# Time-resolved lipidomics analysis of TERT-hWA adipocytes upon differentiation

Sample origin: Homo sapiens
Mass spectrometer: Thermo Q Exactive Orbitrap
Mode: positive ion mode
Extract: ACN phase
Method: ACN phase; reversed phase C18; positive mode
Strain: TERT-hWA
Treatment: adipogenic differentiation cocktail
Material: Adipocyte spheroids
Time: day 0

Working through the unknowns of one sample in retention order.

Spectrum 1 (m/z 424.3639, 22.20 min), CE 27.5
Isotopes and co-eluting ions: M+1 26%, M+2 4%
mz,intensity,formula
71.086,5,C5H11+
87.081,4,C5H11O+
88.113,4,
89.060,100,
97.007,35,
107.071,7,C4H11O3+
133.086,92,
149.117,11,C7H17O3+
151.097,9,C6H15O4+
165.064,4,
177.113,23,
184.911,4,
195.123,12,C8H19O5+
207.152,5,
239.149,66,C10H23O6+
309.913,4,
353.871,5,
ID: Likely Laureth-5, CCCCCCCCCCCCOCCOCCOCCOCCOCCO or a close isomer (C22H46O6, [M+NH4]+). Likely class: Organooxygen compounds.
Chance of each structure for C22H46O6 [M+NH4]+: 47% Laureth-5, CCCCCCCCCCCCOCCOCCOCCOCCOCCO | 17% CCCCCCCCCCC(C)OCCOCCOCCOCCOCCO | 9% CCCCCCCCCC(CC)OCCOCCOCCOCCOCCO | 4% CCCCCCCC(CCCC)OCCOCCOCCOCCOCCO | 23% other

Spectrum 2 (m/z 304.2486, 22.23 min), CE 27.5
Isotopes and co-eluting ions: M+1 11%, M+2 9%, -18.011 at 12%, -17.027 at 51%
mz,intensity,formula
69.071,21,C5H9+
82.946,4,
111.117,100,C8H15+
199.170,8,C12H23O2+
203.128,4,
ID: [M+NH4]+ of C16H30O4, probably 2,2,4-Trimethyl-1,3-pentadienol diisobutyrate, CC(C)C(=O)OCC(C)(C)C(OC(=O)C(C)C)C(C)C. Likely class: Carboxylic acids and derivatives.
Chance of each structure for C16H30O4 [M+NH4]+: 88% 2,2,4-Trimethyl-1,3-pentadienol diisobutyrate, CC(C)C(=O)OCC(C)(C)C(OC(=O)C(C)C)C(C)C | 4% (3-butanoyloxy-2,2,4-trimethylpentyl) butanoate, CCCC(=O)OCC(C)(C)C(OC(=O)CCC)C(C)C | 8% other

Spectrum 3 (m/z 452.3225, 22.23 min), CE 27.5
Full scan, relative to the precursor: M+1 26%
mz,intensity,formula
71.086,5,C5H11+
87.044,3,
89.060,100,C4H9O2+
97.008,14,
101.097,6,C6H13O+
107.071,14,C4H11O3+
111.045,6,C6H7O2+
133.086,68,C6H13O3+
145.123,44,C8H17O2+
149.117,12,C7H17O3+
151.097,6,C6H15O4+
155.071,44,C8H11O3+
157.086,8,C8H13O3+
163.133,67,C8H19O3+
173.081,8,C8H13O4+
177.112,6,C8H17O4+
185.963,3,
195.123,7,C8H19O5+
197.190,3,
217.108,19,C10H17O5+
239.149,42,C10H23O6+
253.977,3,
255.159,12,
261.134,6,
273.169,3,
315.217,3,
317.196,29,
336.038,3,
ID: [M+NH4]+ of C22H42O8, probably Bis[2-(2-butoxyethoxy)ethyl] hexandioate, CCCCOCCOCCOC(=O)CCCCC(=O)OCCOCCOCCCC.
Chance of each structure for C22H42O8 [M+NH4]+: 72% Bis[2-(2-butoxyethoxy)ethyl] hexandioate, CCCCOCCOCCOC(=O)CCCCC(=O)OCCOCCOCCCC | 28% other

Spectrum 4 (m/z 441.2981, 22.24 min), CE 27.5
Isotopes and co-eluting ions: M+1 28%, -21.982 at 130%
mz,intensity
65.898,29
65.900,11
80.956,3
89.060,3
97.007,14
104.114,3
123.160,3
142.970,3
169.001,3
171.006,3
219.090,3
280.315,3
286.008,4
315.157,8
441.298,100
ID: The ion is C26H42NaO4+. Another ion of the same compound would help confirm this.

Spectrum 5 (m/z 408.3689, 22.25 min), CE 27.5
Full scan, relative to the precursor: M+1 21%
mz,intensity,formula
57.071,8,C4H9+
66.063,4,
71.086,8,C5H11+
79.969,6,
89.060,92,
90.977,42,
97.007,10,
102.128,6,
107.071,22,C4H11O3+
133.086,70,
149.118,12,C7H17O3+
151.097,9,C6H15O4+
158.965,18,
161.936,5,
164.923,5,
177.112,15,
178.902,22,
191.197,5,
195.123,100,C8H19O5+
204.954,15,
232.910,28,
251.048,22,
397.877,6,
ID: Ion formula probably C22H50NO5+.
Chance of each structure for C22H46O5 [M+NH4]+: 43% 2-[2-[2-(2-tetradecoxyethoxy)ethoxy]ethoxy]ethanol, CCCCCCCCCCCCCCOCCOCCOCCOCCO | 57% other

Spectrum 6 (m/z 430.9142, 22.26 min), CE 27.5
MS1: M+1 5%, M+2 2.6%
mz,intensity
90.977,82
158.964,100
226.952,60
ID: Reads as salt cluster ion (C6H6O12Na7+).

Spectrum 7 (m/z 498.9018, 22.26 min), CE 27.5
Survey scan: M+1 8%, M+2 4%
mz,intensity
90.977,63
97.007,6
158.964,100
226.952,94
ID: Reads as salt cluster ion (C7H3O10F6Na6+).

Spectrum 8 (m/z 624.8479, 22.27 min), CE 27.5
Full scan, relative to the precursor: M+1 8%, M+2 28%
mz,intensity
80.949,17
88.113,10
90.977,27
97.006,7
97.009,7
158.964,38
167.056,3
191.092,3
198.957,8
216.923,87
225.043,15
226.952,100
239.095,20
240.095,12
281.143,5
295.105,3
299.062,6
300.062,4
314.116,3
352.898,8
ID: Likely inorganic or metal-containing ion.

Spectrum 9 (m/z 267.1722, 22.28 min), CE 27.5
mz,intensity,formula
57.071,5,C4H9+
62.983,4,
80.949,4,
81.071,4,C6H9+
95.086,7,C7H11+
98.985,100,H4O4P+
109.102,5,C8H13+
147.117,4,
155.047,7,C4H12O4P+
159.042,28,
161.133,3,
163.148,5,C12H19+
189.164,7,
203.180,4,
207.175,3,
209.079,3,
213.164,5,
221.191,4,
231.175,8,
249.185,11,
ID: Tentatively Tributyl phosphate, CCCCOP(=O)(OCCCC)OCCCC (C12H27O4P, [M+H]+). Likely class: Organic phosphoric acids and derivatives. This scan alone may not settle the call. The spectrum may be mixed.
Chance of each structure for C12H27O4P [M+H]+: 55% Tributyl phosphate, CCCCOP(=O)(OCCCC)OCCCC | 5% Triisobutyl phosphate, CC(C)COP(=O)(OCC(C)C)OCC(C)C | 40% other

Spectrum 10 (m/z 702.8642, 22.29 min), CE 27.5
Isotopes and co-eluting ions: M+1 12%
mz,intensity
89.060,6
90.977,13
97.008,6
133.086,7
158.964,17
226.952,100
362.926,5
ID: Low-mass fragments fit 133.086 C6H13O3+, 89.060 C4H9O2+. No confident formula. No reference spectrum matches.

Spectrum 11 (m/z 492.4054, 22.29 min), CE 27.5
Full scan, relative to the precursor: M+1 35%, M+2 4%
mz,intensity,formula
60.082,5,C3H10N+
90.977,3,
97.008,10,
102.128,100,C6H16N+
107.050,9,C7H7O+
149.060,14,C9H9O2+
250.281,3,
255.072,4,
296.182,4,
366.768,3,
382.230,3,
ID: Ion formula probably C30H54NO4+. The call may need more than this one scan.

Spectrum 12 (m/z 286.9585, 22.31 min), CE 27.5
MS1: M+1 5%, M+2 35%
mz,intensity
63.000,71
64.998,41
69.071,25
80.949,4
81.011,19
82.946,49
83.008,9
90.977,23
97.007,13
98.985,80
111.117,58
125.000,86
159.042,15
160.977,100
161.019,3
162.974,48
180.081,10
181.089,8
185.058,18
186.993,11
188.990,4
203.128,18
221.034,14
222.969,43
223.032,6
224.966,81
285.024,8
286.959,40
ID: The ion is C6H13Cl3O4P+. What was isolated is the M+2 isotope of that ion.

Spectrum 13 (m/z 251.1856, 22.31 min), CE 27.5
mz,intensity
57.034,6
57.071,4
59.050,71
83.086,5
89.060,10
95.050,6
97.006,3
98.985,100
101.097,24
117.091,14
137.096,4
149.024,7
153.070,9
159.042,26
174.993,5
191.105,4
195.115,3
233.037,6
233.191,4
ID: Ion C12H27O5+, likely [M+H]+ of C12H26O5; structure open. The spectrum may be mixed.

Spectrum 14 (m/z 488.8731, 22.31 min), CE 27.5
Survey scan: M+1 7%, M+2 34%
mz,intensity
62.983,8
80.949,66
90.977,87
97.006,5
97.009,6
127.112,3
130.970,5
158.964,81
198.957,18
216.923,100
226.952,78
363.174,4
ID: Likely inorganic or metal-containing ion.

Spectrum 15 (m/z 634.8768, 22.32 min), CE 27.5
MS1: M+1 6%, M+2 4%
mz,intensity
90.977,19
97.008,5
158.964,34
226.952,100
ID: Likely inorganic or metal-containing ion.

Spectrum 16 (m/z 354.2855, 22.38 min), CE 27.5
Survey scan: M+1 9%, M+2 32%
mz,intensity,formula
59.050,14,C3H7O+
80.949,8,
82.946,21,
87.045,10,C4H7O2+
88.113,10,
90.977,28,
97.006,3,
101.097,4,
102.128,5,
103.076,100,C5H11O2+
119.071,7,C5H11O3+
158.964,11,
163.133,4,
ID: Tentatively CCCCOCCOCCOCOCCOCCOCCCC (C17H36O6, [M+NH4]+).
Chance of each structure for C17H36O6 [M+NH4]+: 61% CCCCOCCOCCOCOCCOCCOCCCC | 39% other

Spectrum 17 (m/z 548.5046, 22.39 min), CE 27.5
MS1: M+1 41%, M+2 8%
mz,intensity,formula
57.071,8,C4H9+
71.086,6,C5H11+
85.102,7,C6H13+
107.050,94,C7H7O+
149.060,100,C9H9O2+
163.112,12,C11H15O+
167.071,28,C9H11O3+
205.123,5,C13H17O2+
216.923,5,
218.920,5,
226.952,4,
227.128,9,
ID: Likely Irganox 1076, CCCCCCCCCCCCCCCCCCOC(=O)CCc1cc(C(C)(C)C)c(O)c(C(C)(C)C)c1 or a close isomer (C35H62O3, [M+NH4]+). Likely class: Fatty Acyls.
Chance of each structure for C35H62O3 [M+NH4]+: 83% Irganox 1076, CCCCCCCCCCCCCCCCCCOC(=O)CCc1cc(C(C)(C)C)c(O)c(C(C)(C)C)c1 | 17% other

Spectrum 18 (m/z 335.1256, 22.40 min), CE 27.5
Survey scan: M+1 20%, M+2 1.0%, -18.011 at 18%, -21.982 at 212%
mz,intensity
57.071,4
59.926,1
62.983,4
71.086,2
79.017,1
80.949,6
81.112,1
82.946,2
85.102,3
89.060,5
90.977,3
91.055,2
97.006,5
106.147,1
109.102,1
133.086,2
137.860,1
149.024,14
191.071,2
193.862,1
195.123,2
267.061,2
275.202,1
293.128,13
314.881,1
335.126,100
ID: The ion is C19H20NaO4+. Another ion of the same compound would help confirm this.

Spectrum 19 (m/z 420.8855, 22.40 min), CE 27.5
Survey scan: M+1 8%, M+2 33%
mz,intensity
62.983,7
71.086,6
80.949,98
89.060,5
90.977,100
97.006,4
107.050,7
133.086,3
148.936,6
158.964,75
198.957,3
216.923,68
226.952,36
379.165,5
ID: Likely inorganic or metal-containing ion.
